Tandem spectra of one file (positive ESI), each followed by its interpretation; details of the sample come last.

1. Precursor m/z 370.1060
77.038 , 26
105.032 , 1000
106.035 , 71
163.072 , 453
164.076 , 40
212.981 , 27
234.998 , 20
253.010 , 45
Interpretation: Formula candidates: C16H18F2N3O3S+ (score 0.84, explains 90%). If right, neutral C16H17F2N3O3S, [M+H]+. Assuming C16H18F2N3O3S+: peaks explained: 253.010 C10H6FN2O3S+, 163.072 C6H12FN2S+. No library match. Observed at 6.7 min.

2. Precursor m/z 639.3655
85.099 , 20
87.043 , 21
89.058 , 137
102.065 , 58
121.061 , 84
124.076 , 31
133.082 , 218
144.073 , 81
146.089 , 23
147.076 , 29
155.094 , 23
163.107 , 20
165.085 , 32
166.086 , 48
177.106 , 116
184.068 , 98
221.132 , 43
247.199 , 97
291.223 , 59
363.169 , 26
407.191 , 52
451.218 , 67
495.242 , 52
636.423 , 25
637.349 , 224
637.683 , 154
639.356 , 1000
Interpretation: Small ions: 163.107 C6H15N2O3+, 102.065 C3H8N3O+, 87.043 C4H7O2+. No formula scored well. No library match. Observed at 6.9 min.

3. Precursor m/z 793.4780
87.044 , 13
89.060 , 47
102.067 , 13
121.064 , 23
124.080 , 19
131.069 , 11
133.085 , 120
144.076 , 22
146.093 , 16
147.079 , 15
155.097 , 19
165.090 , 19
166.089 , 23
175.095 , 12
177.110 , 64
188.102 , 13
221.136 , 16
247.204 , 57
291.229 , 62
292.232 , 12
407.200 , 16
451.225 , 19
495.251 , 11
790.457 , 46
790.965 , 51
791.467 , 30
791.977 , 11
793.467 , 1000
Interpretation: Small ions: 144.076 C5H10N3O2+, 89.060 C4H9O2+, 87.044 C4H7O2+. No formula scored well. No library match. Observed at 6.9 min.

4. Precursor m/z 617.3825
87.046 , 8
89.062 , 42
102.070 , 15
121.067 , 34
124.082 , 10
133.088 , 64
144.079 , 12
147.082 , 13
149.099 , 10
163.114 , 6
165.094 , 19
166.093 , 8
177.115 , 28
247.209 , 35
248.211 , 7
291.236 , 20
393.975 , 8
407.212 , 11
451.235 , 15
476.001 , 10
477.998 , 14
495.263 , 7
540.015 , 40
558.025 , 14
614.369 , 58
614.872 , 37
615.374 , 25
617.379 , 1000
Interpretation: Small ions: 89.062 C4H9O2+, 87.046 C4H7O2+. No formula scored well. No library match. Observed at 7.0 min.

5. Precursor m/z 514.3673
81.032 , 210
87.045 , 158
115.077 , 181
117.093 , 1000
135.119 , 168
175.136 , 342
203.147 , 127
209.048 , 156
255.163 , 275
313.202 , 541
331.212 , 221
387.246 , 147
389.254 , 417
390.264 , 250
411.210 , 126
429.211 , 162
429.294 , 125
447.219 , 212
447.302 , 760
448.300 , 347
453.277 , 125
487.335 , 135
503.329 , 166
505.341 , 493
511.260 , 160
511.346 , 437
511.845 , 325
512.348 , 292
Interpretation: Small ions: 117.093 C6H13O2+, 87.045 C4H7O2+. No formula scored well. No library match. Observed at 7.6 min.

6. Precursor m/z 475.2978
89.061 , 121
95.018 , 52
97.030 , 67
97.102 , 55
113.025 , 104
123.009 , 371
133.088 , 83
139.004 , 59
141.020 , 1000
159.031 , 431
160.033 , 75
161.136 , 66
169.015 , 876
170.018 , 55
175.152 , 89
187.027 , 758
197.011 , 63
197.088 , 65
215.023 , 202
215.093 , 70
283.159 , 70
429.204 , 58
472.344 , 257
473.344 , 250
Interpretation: Small ions: 113.025 C5H5O3+, 97.102 C7H13+, 89.061 C4H9O2+. No formula scored well. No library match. Observed at 7.7 min.

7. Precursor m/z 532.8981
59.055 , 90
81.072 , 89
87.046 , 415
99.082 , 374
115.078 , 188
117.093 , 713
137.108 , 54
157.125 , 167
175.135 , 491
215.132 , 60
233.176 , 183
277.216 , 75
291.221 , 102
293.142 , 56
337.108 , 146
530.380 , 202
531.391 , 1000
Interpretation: Small ions: 117.093 C6H13O2+, 81.072 C6H9+. No formula scored well. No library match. Observed at 7.9 min.

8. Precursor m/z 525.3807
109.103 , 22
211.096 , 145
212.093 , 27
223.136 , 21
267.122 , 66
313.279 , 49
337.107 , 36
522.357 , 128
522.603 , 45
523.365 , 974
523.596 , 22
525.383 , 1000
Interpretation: Best ion formula, uncertain: C28H54NaO7+. A better scan would help confirm this. Observed at 8.5 min.

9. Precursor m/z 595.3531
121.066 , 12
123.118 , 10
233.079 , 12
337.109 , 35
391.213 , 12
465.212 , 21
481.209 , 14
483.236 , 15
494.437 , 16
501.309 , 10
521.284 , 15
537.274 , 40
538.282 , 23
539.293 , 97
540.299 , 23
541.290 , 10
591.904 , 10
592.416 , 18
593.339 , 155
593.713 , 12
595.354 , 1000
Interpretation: Precursor loses C4H8 to 539.293. Small ions: 123.118 C9H15+. No formula scored well. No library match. Observed at 8.8 min.

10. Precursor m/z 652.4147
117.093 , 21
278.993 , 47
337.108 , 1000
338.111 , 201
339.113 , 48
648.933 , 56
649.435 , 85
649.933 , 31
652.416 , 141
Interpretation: Best ion formula, uncertain: C28H62NO15+. Observed at 8.8 min.

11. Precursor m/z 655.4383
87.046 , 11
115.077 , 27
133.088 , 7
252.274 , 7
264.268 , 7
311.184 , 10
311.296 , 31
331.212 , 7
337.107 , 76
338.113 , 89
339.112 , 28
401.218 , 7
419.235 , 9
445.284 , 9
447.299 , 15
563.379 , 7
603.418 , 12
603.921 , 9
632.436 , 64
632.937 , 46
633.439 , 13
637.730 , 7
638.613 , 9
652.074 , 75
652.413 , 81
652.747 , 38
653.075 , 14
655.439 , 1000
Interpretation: Small ions: 115.077 C6H11O2+, 87.046 C4H7O2+. No formula scored well. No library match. Observed at 8.9 min.

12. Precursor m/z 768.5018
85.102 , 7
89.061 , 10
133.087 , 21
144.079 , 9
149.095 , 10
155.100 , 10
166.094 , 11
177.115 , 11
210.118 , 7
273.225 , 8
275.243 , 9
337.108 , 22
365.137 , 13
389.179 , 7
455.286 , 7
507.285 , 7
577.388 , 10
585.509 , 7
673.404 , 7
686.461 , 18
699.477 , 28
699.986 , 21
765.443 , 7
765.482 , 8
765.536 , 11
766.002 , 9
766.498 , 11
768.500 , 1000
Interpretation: Small ions: 89.061 C4H9O2+, 85.102 C6H13+. No formula scored well. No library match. Observed at 9.0 min.

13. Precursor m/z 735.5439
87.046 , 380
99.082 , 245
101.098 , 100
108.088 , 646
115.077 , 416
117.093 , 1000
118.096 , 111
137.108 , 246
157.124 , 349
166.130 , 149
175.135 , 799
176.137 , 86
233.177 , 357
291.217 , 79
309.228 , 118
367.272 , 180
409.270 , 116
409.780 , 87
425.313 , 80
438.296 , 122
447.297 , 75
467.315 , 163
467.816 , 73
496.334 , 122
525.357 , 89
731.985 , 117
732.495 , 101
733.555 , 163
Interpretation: Small ions: 101.098 C6H13O+, 87.046 C4H7O2+. No formula scored well. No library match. Observed at 9.3 min.

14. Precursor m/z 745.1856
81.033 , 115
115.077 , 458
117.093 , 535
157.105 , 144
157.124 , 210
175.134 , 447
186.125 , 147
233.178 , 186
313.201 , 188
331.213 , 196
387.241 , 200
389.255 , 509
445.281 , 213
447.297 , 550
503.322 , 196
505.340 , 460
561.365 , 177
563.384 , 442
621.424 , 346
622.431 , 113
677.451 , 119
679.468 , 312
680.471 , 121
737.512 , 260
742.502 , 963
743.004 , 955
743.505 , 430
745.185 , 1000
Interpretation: Small ions: 115.077 C6H11O2+. No formula scored well. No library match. Observed at 9.4 min.

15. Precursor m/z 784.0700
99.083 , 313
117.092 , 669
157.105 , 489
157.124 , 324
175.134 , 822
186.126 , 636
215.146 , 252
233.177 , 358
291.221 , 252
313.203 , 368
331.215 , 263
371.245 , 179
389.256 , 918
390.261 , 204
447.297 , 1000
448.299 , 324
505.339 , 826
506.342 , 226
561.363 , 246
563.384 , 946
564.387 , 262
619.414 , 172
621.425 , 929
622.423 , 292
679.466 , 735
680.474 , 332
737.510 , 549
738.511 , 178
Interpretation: Small ions: 157.124 C9H17O2+, 99.083 C6H11O+. No formula scored well. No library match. Observed at 9.5 min.

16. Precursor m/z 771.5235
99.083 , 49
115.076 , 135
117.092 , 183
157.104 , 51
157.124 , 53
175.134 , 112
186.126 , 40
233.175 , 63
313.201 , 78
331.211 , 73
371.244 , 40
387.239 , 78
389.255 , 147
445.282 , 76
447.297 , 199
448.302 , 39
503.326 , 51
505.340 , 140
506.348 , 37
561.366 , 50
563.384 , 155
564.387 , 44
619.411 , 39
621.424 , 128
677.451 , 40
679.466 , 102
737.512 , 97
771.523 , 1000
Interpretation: Small ions: 99.083 C6H11O+. No formula scored well. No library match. Observed at 9.6 min.

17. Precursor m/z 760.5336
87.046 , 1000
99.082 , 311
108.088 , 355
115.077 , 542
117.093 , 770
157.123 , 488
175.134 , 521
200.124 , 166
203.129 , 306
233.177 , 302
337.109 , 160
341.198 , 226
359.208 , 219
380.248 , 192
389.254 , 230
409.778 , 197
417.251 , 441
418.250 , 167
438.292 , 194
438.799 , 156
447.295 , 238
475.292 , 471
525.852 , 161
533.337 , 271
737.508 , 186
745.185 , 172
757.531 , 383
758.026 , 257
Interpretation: Small ions: 117.093 C6H13O2+, 115.077 C6H11O2+, 87.046 C4H7O2+. No formula scored well. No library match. Observed at 9.6 min.

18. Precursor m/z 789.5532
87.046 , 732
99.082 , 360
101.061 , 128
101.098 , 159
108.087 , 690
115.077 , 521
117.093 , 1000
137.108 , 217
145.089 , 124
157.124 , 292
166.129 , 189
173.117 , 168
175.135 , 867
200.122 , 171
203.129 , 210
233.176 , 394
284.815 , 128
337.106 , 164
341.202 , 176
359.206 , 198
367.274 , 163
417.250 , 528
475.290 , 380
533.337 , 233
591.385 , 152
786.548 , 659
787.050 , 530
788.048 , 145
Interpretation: Small ions: 117.093 C6H13O2+, 99.082 C6H11O+, 87.046 C4H7O2+. No formula scored well. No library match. Observed at 9.8 min.

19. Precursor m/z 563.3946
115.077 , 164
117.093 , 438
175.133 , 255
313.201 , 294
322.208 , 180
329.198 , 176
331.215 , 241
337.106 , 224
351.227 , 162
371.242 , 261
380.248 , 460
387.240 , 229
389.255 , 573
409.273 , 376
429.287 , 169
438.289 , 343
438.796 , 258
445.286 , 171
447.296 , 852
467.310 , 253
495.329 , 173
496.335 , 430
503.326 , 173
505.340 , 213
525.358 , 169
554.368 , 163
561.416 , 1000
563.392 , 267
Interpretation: Precursor loses C5H8 to 495.329. Small ions: 117.093 C6H13O2+. No formula scored well. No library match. Observed at 9.9 min.

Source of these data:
MS platform: maXis
Sample metadata: material: swab
Data set: International Space Station Swab Testing - Maxis
